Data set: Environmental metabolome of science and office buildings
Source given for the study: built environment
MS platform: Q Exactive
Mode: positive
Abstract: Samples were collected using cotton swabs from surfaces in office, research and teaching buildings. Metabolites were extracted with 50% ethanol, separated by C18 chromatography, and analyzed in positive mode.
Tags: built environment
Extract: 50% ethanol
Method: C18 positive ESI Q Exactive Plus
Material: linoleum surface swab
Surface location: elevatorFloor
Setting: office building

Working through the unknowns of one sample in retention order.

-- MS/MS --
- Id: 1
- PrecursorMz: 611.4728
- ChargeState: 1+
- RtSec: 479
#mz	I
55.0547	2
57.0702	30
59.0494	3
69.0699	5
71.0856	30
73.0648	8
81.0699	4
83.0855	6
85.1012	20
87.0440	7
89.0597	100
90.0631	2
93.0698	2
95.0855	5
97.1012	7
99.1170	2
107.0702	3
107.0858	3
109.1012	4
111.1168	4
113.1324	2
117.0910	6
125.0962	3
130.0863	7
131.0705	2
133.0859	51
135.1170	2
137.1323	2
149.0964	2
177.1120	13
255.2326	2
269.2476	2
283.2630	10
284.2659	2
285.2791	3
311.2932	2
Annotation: Tentatively CCCCCCCCCCCCCCOCCOCCOCCOCCOCCOCCOCCOCCOCCO or a related isomer (C32H66O10, [M+H]+). Likely class: Organooxygen compounds. Estimated probability 0.54.
Peak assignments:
- 283.2630: C18H35O2+
- 177.1120: C8H17O4+
- 133.0859: C6H13O3+
- 117.0910: C6H13O2+
- 109.1012: C8H13+
- 97.1012: C7H13+
- 95.0855: C7H11+
- 89.0597: C4H9O2+
- 87.0440: C4H7O2+
- 85.1012: C6H13+
- 83.0855: C6H11+
- 73.0648: C4H9O+
- 71.0856: C5H11+
- 69.0699: C5H9+
- 57.0702: C4H9+
Candidates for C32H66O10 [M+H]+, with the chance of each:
- 0.54 CCCCCCCCCCCCCCOCCOCCOCCOCCOCCOCCOCCOCCOCCO
- 0.46 other

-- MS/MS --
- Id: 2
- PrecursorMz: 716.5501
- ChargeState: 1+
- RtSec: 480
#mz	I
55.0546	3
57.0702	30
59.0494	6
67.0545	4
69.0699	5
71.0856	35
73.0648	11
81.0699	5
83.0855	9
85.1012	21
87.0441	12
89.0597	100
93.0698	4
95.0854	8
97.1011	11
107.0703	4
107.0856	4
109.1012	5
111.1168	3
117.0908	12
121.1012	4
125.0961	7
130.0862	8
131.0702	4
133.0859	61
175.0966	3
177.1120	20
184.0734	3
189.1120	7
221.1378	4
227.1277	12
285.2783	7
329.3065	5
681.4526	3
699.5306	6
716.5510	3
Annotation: Tentatively CCCCCCCCCCCCCCOCCOCCOCCOCCOCCOCCOCCOCCOCCOCCOCCO or a related isomer (C36H74O12, [M+NH4]+). Likely class: Organooxygen compounds. Estimated probability 0.54.
Peak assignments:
- 716.5510: C36H78NO12+ precursor
- 285.2783: C18H37O2+
- 227.1277: C12H19O4+
- 221.1378: C10H21O5+
- 189.1120: C9H17O4+
- 177.1120: C8H17O4+
- 133.0859: C6H13O3+
- 131.0702: C6H11O3+
- 125.0961: C8H13O+
- 121.1012: C9H13+
- 117.0908: C6H13O2+
- 109.1012: C8H13+
- 97.1011: C7H13+
- 95.0854: C7H11+
- 89.0597: C4H9O2+
- 87.0441: C4H7O2+
- 85.1012: C6H13+
- 83.0855: C6H11+
- 81.0699: C6H9+
- 73.0648: C4H9O+
- 71.0856: C5H11+
- 69.0699: C5H9+
- 67.0545: C5H7+
- 59.0494: C3H7O+
- 57.0702: C4H9+
Candidates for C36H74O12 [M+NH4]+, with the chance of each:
- 0.54 CCCCCCCCCCCCCCOCCOCCOCCOCCOCCOCCOCCOCCOCCOCCOCCO
- 0.46 other

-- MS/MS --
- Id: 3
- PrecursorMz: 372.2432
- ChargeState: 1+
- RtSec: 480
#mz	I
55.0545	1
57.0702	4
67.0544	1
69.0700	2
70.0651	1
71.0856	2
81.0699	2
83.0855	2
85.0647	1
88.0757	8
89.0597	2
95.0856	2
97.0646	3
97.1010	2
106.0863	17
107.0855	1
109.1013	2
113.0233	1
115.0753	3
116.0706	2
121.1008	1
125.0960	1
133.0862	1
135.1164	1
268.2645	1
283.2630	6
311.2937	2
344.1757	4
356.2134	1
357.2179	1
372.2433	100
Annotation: Fragments with one fitting formula: 125.0960 C8H13O+, 121.1008 C9H13+, 116.0706 C5H10NO2+, 115.0753 C6H11O2+, 113.0233 C5H5O3+, 109.1013 C8H13+, 107.0855 C8H11+, 106.0863 C4H12NO2+, 97.1010 C7H13+, 97.0646 C6H9O+, 95.0856 C7H11+, 89.0597 C4H9O2+, 88.0757 C4H10NO+, 85.0647 C5H9O+, 83.0855 C6H11+, 81.0699 C6H9+, 71.0856 C5H11+, 70.0651 C4H8N+, 69.0700 C5H9+, 67.0544 C5H7+, 57.0702 C4H9+, 55.0545 C4H7+.

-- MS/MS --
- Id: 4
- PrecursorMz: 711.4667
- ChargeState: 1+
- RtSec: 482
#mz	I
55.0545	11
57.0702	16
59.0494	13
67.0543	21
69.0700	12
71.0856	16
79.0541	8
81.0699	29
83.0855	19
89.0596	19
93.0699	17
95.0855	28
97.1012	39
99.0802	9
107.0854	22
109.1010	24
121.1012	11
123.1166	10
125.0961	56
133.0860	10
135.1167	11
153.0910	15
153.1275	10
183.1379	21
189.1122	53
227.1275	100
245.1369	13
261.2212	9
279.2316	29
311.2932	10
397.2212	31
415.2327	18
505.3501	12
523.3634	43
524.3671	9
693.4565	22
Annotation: Best ion formula, uncertain: C39H67O11+.
Peak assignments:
- 693.4565: C39H65O10+ (loss of H2O)
- 523.3634: C30H51O7+
- 415.2327: C21H35O8+
- 397.2212: C21H33O7+
- 311.2932: C20H39O2+
- 279.2316: C18H31O2+
- 261.2212: C18H29O+
- 227.1275: C12H19O4+
- 189.1122: C9H17O4+
- 183.1379: C11H19O2+
- 153.1275: C10H17O+
- 153.0910: C9H13O2+
- 135.1167: C10H15+
- 125.0961: C8H13O+
- 123.1166: C9H15+
- 121.1012: C9H13+
- 109.1010: C8H13+
- 107.0854: C8H11+
- 99.0802: C6H11O+
- 97.1012: C7H13+
- 95.0855: C7H11+
- 93.0699: C7H9+
- 83.0855: C6H11+
- 81.0699: C6H9+
- 79.0541: C6H7+
- 71.0856: C5H11+
- 69.0700: C5H9+
- 67.0543: C5H7+
- 59.0494: C3H7O+
- 57.0702: C4H9+
- 55.0545: C4H7+

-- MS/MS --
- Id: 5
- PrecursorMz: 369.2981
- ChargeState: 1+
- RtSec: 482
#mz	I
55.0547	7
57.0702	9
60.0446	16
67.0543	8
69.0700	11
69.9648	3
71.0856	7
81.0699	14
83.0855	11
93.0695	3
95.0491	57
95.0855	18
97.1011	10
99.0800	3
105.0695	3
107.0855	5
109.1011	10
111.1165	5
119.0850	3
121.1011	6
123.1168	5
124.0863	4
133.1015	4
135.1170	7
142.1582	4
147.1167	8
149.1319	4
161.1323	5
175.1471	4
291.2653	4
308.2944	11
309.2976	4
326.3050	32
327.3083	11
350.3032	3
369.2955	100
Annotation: Fragments with one fitting formula: 161.1323 C12H17+, 149.1319 C11H17+, 147.1167 C11H15+, 135.1170 C10H15+, 133.1015 C10H13+, 124.0863 C6H10N3+, 123.1168 C9H15+, 121.1011 C9H13+, 119.0850 C9H11+, 111.1165 C8H15+, 109.1011 C8H13+, 107.0855 C8H11+, 105.0695 C8H9+, 99.0800 C6H11O+, 97.1011 C7H13+, 95.0855 C7H11+, 95.0491 C6H7O+, 93.0695 C7H9+, 83.0855 C6H11+, 81.0699 C6H9+, 71.0856 C5H11+, 69.0700 C5H9+, 67.0543 C5H7+, 60.0446 C2H6NO+, 57.0702 C4H9+, 55.0547 C4H7+.

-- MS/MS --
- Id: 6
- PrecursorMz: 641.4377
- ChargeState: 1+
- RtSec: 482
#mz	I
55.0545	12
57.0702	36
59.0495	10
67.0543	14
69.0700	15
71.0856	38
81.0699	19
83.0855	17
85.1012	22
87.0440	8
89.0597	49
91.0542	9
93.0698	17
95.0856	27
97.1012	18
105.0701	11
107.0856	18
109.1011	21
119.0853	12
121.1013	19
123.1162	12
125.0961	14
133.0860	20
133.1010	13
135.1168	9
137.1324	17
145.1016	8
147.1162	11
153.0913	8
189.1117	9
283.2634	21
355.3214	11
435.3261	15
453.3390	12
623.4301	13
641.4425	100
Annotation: Best ion formula, uncertain: C39H61O7+. Estimated probability 0.87.
Peak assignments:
- 641.4425: C39H61O7+ precursor
- 623.4301: C39H59O6+ (loss of H2O)
- 435.3261: C30H43O2+
- 355.3214: C22H43O3+
- 283.2634: C18H35O2+
- 189.1117: C9H17O4+
- 153.0913: C9H13O2+
- 147.1162: C11H15+
- 145.1016: C11H13+
- 137.1324: C10H17+
- 135.1168: C10H15+
- 133.1010: C10H13+
- 125.0961: C8H13O+
- 123.1162: C9H15+
- 121.1013: C9H13+
- 119.0853: C9H11+
- 109.1011: C8H13+
- 107.0856: C8H11+
- 105.0701: C8H9+
- 97.1012: C7H13+
- 95.0856: C7H11+
- 93.0698: C7H9+
- 91.0542: C7H7+
- 87.0440: C4H7O2+
- 85.1012: C6H13+
- 83.0855: C6H11+
- 81.0699: C6H9+
- 71.0856: C5H11+
- 69.0700: C5H9+
- 67.0543: C5H7+
- 59.0495: C3H7O+
- 57.0702: C4H9+
- 55.0545: C4H7+

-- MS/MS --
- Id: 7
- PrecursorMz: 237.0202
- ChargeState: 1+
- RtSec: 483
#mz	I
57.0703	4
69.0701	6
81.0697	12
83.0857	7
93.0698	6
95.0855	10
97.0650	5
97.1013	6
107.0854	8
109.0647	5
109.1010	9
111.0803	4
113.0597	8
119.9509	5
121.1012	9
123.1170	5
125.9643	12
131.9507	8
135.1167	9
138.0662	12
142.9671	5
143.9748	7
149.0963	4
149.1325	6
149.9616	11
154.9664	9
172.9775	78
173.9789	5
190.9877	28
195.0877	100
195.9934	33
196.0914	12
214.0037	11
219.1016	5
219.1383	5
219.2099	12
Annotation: Reads as inorganic or metal-containing ion. A better scan would help confirm this. Estimated probability 0.78.

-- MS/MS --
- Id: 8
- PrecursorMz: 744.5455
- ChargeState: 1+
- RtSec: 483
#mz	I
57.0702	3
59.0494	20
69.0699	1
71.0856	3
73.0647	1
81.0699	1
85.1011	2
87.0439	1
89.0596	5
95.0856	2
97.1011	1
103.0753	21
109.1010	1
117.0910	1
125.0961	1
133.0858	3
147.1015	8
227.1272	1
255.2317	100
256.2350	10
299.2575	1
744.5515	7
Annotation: C37H78NO13+; most likely C37H74O13 as [M+NH4]+. No structure assigned. Estimated probability 0.89.
Peak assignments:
- 744.5515: C37H78NO13+ precursor
- 255.2317: C16H31O2+
- 147.1015: C7H15O3+
- 103.0753: C5H11O2+
- 89.0596: C4H9O2+
- 59.0494: C3H7O+
Candidates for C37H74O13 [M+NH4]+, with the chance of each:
- 0.20 CCCCCCCCCCCCCC(=O)OCCOCCOCCOCCOCCOCCOCCOCCOCCOCCOCCOC (in silico)
- 0.80 other
